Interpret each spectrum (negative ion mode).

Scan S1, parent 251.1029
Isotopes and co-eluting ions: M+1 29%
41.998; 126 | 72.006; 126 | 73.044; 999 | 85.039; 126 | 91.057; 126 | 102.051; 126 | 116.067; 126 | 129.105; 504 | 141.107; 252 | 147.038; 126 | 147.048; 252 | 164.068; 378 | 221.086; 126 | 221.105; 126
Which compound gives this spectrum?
Best ion formula, uncertain: C12H15N2O4-. Much of the strong signal is not assigned to this ion. tR 4.1 min.

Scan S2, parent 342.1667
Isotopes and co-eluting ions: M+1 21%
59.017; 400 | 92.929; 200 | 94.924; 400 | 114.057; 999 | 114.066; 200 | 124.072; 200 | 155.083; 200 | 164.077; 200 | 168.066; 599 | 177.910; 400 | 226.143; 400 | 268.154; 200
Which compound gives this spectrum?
By mass alone: 114.066 C4H8N3O-, 114.057 C5H8NO2-. tR 4.1 min.

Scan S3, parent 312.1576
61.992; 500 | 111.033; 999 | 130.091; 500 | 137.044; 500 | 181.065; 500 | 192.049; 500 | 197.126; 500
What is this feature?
Best ion formula, uncertain: C12H24NO8-. What was isolated is the M+2 isotope of that ion. The spectrum may be mixed. tR 4.1 min.

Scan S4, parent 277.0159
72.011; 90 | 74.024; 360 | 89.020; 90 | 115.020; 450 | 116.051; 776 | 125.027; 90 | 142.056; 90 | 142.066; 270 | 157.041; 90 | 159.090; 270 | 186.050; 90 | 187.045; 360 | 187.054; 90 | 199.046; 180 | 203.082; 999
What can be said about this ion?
By mass alone: 116.051 C8H6N-, 74.024 C2H4NO2-. tR 4.2 min.

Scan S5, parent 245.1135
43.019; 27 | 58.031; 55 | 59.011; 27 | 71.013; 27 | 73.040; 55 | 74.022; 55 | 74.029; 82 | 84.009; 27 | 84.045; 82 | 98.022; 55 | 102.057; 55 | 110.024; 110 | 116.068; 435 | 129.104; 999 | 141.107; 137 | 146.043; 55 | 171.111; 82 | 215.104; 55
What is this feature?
Best ion formula, uncertain: C10H17N2O5-. Class: Carboxylic acids and derivatives. tR 4.1 min.
Peak formulas, by exact mass: 73.040 = C2H5N2O- | 84.045 = C4H6NO- | 102.057 = C4H8NO2- | 110.024 = C5H4NO2- | 129.104 = C6H13N2O- | 215.104 = C9H15N2O4- loss of CH2O

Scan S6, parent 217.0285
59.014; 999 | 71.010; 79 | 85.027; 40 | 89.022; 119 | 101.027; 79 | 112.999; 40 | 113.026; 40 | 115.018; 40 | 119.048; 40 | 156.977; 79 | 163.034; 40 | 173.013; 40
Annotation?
Candidate ion formulas, none certain: C7H9N2O4S-, score 0.22. By mass alone: 59.014 C2H3O2-. tR 4.1 min.

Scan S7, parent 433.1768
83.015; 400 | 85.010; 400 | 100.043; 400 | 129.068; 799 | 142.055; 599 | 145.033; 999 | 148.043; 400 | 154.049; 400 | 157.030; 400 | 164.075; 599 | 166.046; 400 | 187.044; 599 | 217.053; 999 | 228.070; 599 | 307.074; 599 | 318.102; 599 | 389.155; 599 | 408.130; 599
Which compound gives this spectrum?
Unknown. tR 4.1 min.

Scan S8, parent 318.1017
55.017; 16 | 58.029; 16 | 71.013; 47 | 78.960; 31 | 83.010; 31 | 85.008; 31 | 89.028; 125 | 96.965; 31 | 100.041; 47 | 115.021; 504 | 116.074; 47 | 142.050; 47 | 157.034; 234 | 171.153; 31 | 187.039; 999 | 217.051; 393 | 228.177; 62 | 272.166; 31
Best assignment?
Candidate ion formulas, none certain: C13H20NO6S-, score 0.73. If right, neutral C13H21NO6S, [M-H]-. If C13H20NO6S-: main product ions: 217.051 C12H9O4-, 187.039 C11H7O3-, 157.034 C7H9O2S-, 142.050 C6H8NO3-, 115.021 C5H7OS-, 100.041 C4H6NO2-, 71.013 C3H3O2-. Losses from the precursor: C8H13NO5 to 115.021. tR 4.1 min.

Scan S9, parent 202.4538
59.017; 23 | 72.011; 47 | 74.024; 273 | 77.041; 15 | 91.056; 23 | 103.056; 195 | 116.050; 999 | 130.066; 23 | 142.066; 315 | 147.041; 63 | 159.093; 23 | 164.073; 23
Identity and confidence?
No confident match or formula. The spectrum may be mixed. tR 4.2 min.

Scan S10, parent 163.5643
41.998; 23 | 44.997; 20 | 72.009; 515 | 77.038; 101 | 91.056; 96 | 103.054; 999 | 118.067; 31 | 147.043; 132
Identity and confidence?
Not annotated. The spectrum may be mixed. tR 4.1 min.

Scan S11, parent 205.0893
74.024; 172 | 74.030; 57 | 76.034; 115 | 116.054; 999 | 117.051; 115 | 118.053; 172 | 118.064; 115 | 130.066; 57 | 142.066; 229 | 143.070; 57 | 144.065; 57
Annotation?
Best ion formula, uncertain: C11H11N2O2-. What was isolated is the M+2 isotope of that ion. tR 4.2 min.

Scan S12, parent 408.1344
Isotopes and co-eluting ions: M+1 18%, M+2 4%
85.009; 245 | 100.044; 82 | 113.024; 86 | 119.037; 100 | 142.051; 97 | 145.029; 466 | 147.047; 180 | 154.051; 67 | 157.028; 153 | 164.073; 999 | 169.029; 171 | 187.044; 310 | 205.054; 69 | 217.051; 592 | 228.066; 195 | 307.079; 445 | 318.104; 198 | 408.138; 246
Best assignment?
By mass alone: 142.051 C6H8NO3-, 113.024 C5H5O3-. tR 4.1 min.

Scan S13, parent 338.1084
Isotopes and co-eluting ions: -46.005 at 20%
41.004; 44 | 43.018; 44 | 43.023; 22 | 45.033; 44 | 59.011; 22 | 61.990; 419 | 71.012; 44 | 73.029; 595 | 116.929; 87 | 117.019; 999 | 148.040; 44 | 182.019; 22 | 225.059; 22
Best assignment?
Best ion formula, uncertain: C12H20NO10-. tR 4.2 min.
Peak formulas, by exact mass: 41.004 = C2HO- | 73.029 = C3H5O2- | 117.019 = C4H5O4- | 148.040 = C8H6NO2-

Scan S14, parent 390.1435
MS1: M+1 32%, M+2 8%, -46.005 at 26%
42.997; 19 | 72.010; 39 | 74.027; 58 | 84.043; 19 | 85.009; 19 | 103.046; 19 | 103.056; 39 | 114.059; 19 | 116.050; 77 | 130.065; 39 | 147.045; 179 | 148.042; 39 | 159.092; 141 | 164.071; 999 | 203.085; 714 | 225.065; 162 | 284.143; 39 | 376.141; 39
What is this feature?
Best ion formula, uncertain: C16H24NO10-. This ion alone may not settle the call. tR 4.1 min.
Peak formulas, by exact mass: 116.050 = C8H6N- | 147.045 = C9H7O2- | 164.071 = C9H10NO2- | 225.065 = C10H11NO5-•

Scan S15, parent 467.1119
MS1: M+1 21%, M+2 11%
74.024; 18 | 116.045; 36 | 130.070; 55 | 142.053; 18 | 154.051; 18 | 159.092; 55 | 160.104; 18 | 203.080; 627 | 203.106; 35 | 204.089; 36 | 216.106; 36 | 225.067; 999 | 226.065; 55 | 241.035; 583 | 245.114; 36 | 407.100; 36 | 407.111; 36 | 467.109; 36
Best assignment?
Not annotated. tR 4.2 min.

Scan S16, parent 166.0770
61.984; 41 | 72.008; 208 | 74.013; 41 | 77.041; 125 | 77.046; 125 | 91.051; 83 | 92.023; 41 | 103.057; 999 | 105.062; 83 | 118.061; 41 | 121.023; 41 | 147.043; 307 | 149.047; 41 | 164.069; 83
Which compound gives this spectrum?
No confident match or formula. The spectrum may be mixed. tR 4.1 min.

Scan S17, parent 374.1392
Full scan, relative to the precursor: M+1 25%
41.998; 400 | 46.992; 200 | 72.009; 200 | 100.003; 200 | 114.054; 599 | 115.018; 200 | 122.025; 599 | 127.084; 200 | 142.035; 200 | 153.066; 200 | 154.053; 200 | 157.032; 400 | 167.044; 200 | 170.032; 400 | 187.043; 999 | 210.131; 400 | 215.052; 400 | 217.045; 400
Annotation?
By mass alone: 100.003 C3H2NO3-, 72.009 C2H2NO2-. tR 4.1 min.

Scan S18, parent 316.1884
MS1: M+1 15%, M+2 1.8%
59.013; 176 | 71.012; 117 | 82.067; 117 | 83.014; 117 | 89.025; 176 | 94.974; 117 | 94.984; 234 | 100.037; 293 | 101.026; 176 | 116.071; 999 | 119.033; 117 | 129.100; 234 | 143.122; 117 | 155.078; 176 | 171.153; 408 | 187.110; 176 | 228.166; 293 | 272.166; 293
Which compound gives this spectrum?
Best ion formula, uncertain: C14H26N3O5-. tR 4.1 min.

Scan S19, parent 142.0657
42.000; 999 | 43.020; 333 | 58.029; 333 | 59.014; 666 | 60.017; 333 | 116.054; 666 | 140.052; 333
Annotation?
Best ion formula, uncertain: C10H8N-. May be an in-source fragment. Much of the strong signal is not assigned to this ion. tR 4.1 min.

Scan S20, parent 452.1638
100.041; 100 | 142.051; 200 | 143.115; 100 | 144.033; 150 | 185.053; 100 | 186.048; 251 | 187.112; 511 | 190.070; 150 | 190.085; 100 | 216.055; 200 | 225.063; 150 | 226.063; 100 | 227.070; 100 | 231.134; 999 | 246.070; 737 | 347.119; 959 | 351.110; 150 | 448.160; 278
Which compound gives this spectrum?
By mass alone: 142.051 C6H8NO3-, 100.041 C4H6NO2-. tR 4.2 min.

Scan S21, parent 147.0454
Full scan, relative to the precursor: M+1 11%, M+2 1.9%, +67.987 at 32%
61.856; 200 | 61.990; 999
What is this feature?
Best ion formula, uncertain: C9H7O2-. May be an in-source fragment. Much of the strong signal is not assigned to this ion. tR 4.1 min.

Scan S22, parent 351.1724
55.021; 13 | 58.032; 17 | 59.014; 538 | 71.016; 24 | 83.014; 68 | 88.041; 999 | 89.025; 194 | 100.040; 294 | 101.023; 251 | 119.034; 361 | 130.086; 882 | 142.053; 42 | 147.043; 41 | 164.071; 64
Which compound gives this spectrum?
By mass alone: 100.040 C4H6NO2-, 89.025 C3H5O3-, 88.041 C3H6NO2-, 83.014 C4H3O2-, 59.014 C2H3O2-. tR 4.2 min.

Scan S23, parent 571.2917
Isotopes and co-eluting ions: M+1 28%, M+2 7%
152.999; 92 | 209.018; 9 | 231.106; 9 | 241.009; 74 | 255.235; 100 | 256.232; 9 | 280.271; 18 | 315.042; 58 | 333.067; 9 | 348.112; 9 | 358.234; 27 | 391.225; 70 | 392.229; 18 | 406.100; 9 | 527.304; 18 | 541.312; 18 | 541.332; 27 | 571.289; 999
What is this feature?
Ion formula C25H48O12P-; adduct and structure open. This scan alone may not settle the call. tR 4.1 min.

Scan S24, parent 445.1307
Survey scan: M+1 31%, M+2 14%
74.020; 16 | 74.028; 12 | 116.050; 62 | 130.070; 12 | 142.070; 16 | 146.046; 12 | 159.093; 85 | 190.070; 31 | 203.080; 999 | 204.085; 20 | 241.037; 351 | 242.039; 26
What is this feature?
Candidate ion formulas, none certain: C18H25N2O9S-, score 0.13. tR 4.2 min.

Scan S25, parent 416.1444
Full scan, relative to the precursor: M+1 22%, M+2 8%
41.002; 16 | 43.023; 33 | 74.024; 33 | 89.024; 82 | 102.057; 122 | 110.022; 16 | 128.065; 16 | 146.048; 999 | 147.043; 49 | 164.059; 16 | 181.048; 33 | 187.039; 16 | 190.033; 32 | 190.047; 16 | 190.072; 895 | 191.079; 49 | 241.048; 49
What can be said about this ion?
By mass alone: 102.057 C4H8NO2-, 89.024 C3H5O3-. tR 4.2 min.

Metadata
Organism or sample type: Homo sapiens
Instrument: ABI Sciex 6600 TripleTOF
Study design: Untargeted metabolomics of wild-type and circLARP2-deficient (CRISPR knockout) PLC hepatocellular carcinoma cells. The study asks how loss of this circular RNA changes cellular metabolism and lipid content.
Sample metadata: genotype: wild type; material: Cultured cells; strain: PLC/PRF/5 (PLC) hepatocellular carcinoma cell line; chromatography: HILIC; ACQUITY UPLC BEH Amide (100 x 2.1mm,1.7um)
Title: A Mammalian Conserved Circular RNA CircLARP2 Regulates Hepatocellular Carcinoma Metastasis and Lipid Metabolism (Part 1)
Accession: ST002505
